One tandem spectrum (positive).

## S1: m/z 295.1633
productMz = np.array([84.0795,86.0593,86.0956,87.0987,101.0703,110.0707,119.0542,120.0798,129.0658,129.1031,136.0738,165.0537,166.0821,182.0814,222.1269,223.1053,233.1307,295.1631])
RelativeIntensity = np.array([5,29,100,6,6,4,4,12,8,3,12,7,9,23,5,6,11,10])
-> Likely H-Tyr-Leu-OH, CC(C)CC(NC(=O)C(N)Cc1ccc(O)cc1)C(=O)O or a close isomer (C15H22N2O4, [M+H]+). Likely class: Carboxylic acids and derivatives. This scan alone may not settle the call. (p = 0.71). Retention 68 s.
Peak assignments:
  84.0795 C5H10N+
  86.0593 C4H8NO+
  86.0956 C5H12N+
  101.0703 C4H9N2O+
  129.0658 C5H9N2O2+
  136.0738 C8H10NO+
  165.0537 C9H9O3+
  182.0814 C9H12NO3+
  223.1053 C11H15N2O3+ loss of C4H8O
  295.1631 C15H23N2O4+ (precursor)
Ranked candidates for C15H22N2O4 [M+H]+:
  0.06 H-Tyr-Leu-OH, CC(C)CC(NC(=O)C(N)Cc1ccc(O)cc1)C(=O)O
  0.05 H-Leu-Tyr-OH, CC(C)CC(N)C(=O)NC(Cc1ccc(O)cc1)C(=O)O
  0.03 H-Tyr-Ile-OH, CCC(C)C(NC(=O)C(N)Cc1ccc(O)cc1)C(=O)O
  0.86 none of these

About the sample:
MS platform: maXis
Method: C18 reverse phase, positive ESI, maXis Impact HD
Run type: blank
Project: HMP cultures full set
Repository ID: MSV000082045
